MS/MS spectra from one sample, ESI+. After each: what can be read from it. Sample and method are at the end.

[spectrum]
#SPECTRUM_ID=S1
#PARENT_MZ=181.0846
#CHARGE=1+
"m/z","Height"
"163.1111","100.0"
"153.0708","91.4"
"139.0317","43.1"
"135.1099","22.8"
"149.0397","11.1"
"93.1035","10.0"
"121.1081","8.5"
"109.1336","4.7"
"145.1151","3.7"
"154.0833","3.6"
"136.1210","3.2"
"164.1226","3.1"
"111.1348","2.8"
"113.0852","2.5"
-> Ion formula probably C10H13O3+. This scan alone may not settle the call. Some main peaks are unassigned, so the spectrum may be mixed. Retention 11.3 min.

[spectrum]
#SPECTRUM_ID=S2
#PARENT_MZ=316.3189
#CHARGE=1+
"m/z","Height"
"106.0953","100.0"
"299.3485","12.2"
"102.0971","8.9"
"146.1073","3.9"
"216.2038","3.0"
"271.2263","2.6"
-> Ion formula probably C19H42NO2+. This scan alone may not settle the call. Some main peaks are unassigned, so the spectrum may be mixed. Retention 11.3 min.

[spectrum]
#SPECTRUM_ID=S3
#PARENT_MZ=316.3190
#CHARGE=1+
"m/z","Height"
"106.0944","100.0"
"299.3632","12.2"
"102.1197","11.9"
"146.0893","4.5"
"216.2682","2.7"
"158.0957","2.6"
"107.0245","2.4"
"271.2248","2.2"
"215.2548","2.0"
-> Ion formula probably C19H42NO2+. This scan alone may not settle the call. Some main peaks are unassigned, so the spectrum may be mixed. Retention 11.3 min.

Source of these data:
Source: Homo sapiens
Mass spectrometer: LTQ Orbitrap Velos (Thermo Scientific)
Material: maternal plasma
Data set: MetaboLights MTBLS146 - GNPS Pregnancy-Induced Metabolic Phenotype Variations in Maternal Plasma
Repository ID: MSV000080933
